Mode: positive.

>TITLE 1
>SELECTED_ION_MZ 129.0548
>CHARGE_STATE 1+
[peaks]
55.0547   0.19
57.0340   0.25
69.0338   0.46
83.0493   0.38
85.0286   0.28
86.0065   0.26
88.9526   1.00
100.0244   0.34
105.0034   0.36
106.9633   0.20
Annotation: Ion formula C6H9O3+; adduct and structure open. May be an in-source fragment. Observed at 33 s.

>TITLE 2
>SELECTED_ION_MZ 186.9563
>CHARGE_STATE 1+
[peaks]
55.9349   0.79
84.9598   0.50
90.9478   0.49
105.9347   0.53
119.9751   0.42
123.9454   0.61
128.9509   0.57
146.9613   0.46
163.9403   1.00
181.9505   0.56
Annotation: Likely inorganic or metal-containing ion. Estimated probability 0.80. Observed at 32 s.

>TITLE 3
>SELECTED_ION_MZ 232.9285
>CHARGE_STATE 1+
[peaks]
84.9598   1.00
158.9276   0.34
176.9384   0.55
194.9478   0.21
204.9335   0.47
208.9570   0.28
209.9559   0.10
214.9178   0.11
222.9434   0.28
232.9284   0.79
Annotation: Likely inorganic or metal-containing ion. Estimated probability 0.80. Observed at 29 s.

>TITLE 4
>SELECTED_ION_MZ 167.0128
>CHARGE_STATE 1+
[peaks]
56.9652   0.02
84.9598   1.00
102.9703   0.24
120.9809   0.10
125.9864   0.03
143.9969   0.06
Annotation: Likely inorganic or metal-containing ion. Estimated probability 0.80. Observed at 34 s.

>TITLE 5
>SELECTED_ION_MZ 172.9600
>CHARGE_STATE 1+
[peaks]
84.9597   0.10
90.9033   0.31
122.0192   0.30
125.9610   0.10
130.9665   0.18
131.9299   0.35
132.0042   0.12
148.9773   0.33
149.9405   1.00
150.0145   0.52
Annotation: Likely inorganic or metal-containing ion. Estimated probability 0.80. Observed at 35 s.

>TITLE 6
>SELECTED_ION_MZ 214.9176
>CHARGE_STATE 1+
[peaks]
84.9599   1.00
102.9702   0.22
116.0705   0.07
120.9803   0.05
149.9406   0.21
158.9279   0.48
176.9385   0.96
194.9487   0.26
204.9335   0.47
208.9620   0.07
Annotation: Likely inorganic or metal-containing ion. Estimated probability 0.80. Observed at 31 s.

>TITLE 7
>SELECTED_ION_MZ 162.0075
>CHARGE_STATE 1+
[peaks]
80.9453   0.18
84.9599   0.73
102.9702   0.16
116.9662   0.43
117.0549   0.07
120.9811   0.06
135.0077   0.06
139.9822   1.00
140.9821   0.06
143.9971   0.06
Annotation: Likely inorganic or metal-containing ion. Estimated probability 0.80. Observed at 34 s.

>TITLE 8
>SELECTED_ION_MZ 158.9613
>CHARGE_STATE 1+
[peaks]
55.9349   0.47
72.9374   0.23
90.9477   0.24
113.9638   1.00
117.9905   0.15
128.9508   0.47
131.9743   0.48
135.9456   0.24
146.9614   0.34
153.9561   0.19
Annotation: Likely inorganic or metal-containing ion. Estimated probability 0.80. Observed at 29 s.

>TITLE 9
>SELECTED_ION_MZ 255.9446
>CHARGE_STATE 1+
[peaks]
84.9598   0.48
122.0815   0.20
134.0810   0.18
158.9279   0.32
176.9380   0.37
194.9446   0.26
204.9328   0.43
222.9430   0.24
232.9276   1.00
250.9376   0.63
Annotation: Likely inorganic or metal-containing ion. Estimated probability 0.80. Observed at 30 s.

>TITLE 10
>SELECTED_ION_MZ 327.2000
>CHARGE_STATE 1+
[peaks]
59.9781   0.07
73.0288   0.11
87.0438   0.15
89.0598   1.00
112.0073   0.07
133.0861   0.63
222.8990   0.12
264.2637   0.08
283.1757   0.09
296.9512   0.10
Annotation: Likely heptaethylene glycol, OCCOCCOCCOCCOCCOCCOCCO (C14H30O8, [M+H]+). Likely class: Organooxygen compounds. Estimated probability 0.72. Observed at 35 s.
Possible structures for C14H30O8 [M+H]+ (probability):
- heptaethylene glycol, OCCOCCOCCOCCOCCOCCOCCO: 72%
- none of these: 28%
Peak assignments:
- 73.0288: C3H5O2+
- 87.0438: C4H7O2+
- 89.0598: C4H9O2+
- 133.0861: C6H13O3+
- 283.1757: C12H27O7+ (loss of C2H4O)

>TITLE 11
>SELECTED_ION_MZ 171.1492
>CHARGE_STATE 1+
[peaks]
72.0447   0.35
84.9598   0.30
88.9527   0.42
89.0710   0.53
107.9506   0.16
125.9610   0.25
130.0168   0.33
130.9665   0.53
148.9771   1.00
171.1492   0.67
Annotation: Best ion formula, uncertain: C9H19N2O+. Much of the strong signal is not assigned to this ion. Observed at 30 s.

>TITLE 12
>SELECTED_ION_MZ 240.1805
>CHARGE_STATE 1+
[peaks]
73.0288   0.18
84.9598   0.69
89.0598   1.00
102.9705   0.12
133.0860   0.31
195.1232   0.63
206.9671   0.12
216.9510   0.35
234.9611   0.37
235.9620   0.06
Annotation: Tentatively 3,6,9,12-Tetraoxatetradecan-1-ol, CCOCCOCCOCCOCCO (C10H22O5, [M+NH4]+). Much of the strong signal is not assigned to this ion. Observed at 32 s.

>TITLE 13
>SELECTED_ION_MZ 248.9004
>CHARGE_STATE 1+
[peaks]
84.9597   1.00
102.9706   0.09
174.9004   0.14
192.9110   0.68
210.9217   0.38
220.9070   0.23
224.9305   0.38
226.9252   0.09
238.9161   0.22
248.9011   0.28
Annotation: Likely inorganic or metal-containing ion. Estimated probability 0.80. Observed at 32 s.

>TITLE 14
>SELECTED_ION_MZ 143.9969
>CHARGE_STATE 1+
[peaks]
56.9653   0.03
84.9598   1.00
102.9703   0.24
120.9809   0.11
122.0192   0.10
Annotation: Likely inorganic or metal-containing ion. Estimated probability 0.80. Observed at 31 s.

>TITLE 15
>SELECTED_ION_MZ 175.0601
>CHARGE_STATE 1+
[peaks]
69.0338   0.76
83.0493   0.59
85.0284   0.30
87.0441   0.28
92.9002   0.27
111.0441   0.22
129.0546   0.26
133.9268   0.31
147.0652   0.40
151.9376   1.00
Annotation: Losses from the precursor: CO to 147.0652, CH2O2 to 129.0546, CH2O2 + H2O to 111.0441. By mass alone: 129.0546 C6H9O3+, 111.0441 C6H7O2+, 87.0441 C4H7O2+, 85.0284 C4H5O2+, 83.0493 C5H7O+, 69.0338 C4H5O+. Formula: undetermined. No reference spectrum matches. Observed at 30 s.

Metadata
Source given for the study: environmental samples
MS platform: Q Exactive
Preparation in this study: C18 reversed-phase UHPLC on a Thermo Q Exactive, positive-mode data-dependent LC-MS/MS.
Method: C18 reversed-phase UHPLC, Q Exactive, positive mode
Dataset: EMP 500 Metabolomics
